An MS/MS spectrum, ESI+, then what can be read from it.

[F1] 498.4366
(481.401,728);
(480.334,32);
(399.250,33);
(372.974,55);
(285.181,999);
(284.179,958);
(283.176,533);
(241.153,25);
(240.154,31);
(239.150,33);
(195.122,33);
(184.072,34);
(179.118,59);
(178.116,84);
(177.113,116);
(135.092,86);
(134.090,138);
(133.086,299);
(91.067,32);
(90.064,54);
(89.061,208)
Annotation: Low-mass fragments fit 135.092 C8H11N2+, 133.086 C6H13O3+. Often a marker: 133.086 (polyethylene glycol unit); isomers are possible. Retention time: 2.4 min.

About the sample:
Organism or sample type: Rattus norvegicus
Material: plasma
Treatment: untrained control
Time: 14 week of age
Sex: Male
Method: RP LC-QTOF
Strain: low capacity runner (LCR)
Project: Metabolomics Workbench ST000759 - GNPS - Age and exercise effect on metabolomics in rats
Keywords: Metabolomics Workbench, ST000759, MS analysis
